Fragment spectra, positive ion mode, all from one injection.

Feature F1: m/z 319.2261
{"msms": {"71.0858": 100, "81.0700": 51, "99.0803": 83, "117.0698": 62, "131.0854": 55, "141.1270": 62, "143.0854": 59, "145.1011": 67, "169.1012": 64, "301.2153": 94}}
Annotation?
Losses from the precursor: H2O to 301.2153. Low-mass fragments fit 145.1011 C11H13+, 143.0854 C11H11+, 131.0854 C10H11+, 117.0698 C9H9+, 99.0803 C6H11O+, 81.0700 C6H9+, 71.0858 C5H11+. No confident formula. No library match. It comes off at 195 s.

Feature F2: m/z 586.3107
{"msms": {"86.0965": [39, "C5H12N+"], "104.1070": [56, "C5H14NO+"], "124.9997": 5, "146.9815": [5, "C2H5NaO4P+"], "184.0732": 41, "347.2190": [8, "C19H32NaO4+"], "403.2454": 100, "404.2504": 10, "527.2377": [32, "C24H41NaO9P+ (C3H9N lost)"], "586.3101": [5, "C27H50NNaO9P+ precursor"]}}
Which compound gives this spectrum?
Ion C27H50NNaO9P+, likely [M+Na]+ of C27H50NO9P; structure open. Class: Glycerophospholipids. It comes off at 198 s.

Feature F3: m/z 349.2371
{"msms": {"67.0545": [37, "C5H7+"], "69.0702": [28, "C5H9+"], "81.0699": [43, "C6H9+"], "91.0542": [29, "C7H7+"], "93.0699": [60, "C7H9+"], "95.0854": [39, "C7H11+"], "105.0698": [31, "C8H9+"], "142.0319": 45, "307.1510": 100, "308.1538": 52}}
Identity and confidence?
Ion formula C21H33O4+; adduct and structure open. It comes off at 206 s.

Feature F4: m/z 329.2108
{"msms": {"73.0286": [38, "C3H5O2+"], "81.0699": [48, "C6H9+"], "89.0597": 73, "91.0542": [35, "C7H7+"], "98.9841": 100, "105.0697": [34, "C8H9+"], "119.0855": [51, "C9H11+"], "133.0858": 34, "143.0851": [34, "C11H11+"], "329.2118": [51, "C21H29O3+ precursor"]}}
Identity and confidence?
Ion formula C21H29O3+; adduct and structure open. It comes off at 223 s.

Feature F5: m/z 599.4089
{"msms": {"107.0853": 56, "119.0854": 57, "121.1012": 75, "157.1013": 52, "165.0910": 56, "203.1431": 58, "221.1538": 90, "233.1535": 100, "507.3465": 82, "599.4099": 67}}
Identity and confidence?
Low-mass fragments fit 157.1013 C12H13+, 121.1012 C9H13+, 119.0854 C9H11+, 107.0853 C8H11+. No confident formula. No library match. It comes off at 246 s.

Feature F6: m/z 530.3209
{"msms": {"81.0700": [8, "C6H9+"], "83.0856": [9, "C6H11+"], "86.0964": [44, "C5H12N+"], "97.1011": [11, "C7H13+"], "104.1070": [27, "C5H14NO+"], "146.9816": [100, "C2H5NaO4P+"], "184.0731": 10, "325.2725": 19, "471.2476": [60, "C22H41NaO7P+ (C3H9N lost)"], "530.3191": [23, "C25H50NNaO7P+ precursor"]}}
Which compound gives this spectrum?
Likely the lipid LPC 17:1 (C25H50NO7P, [M+Na]+). It comes off at 250 s.

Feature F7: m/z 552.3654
{"msms": {"60.0814": 3, "86.0964": [11, "C5H12N+"], "104.1070": [12, "C5H14NO+"], "125.0001": 3, "184.0732": [100, "C5H15NO4P+"], "185.0773": 2, "552.3649": [4, "C27H55NO8P+ precursor"]}}
What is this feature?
Likely the lipid PC 19:0 (C27H54NO8P, [M+H]+). It comes off at 254 s.

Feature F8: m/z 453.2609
{"msms": {"80.9479": 1, "89.0598": 2, "327.1928": [33, "C19H28NaO3+"], "328.1962": 3, "453.2601": [100, "C26H38NaO5+ precursor"]}}
What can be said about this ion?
Ion formula probably C26H38NaO5+. This ion alone may not settle the call. It comes off at 296 s.

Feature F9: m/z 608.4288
{"msms": {"69.0702": [11, "C5H9+"], "86.0964": [10, "C5H12N+"], "88.0393": [20, "C3H6NO2+"], "97.1012": [10, "C7H13+"], "98.9842": [18, "H4O4P+"], "106.0499": [31, "C3H8NO3+"], "155.0104": [11, "C3H8O5P+"], "173.0207": [10, "C3H10O6P+"], "184.0732": [100, "C5H15NO4P+"], "436.3785": [27, "C27H50NO3+"]}}
What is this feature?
Ion C31H63NO8P+, likely [M+H]+ of C31H62NO8P; structure open. Class: Glycerophospholipids. It comes off at 311 s.

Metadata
Source given for the study: environmental samples
Mass spectrometer: Q Exactive
Preparation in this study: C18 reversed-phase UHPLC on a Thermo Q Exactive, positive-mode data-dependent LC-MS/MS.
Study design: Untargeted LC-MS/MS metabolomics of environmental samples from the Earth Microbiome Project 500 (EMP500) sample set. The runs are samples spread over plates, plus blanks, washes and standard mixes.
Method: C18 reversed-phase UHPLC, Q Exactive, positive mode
Dataset: EMP 500 Metabolomics
MassIVE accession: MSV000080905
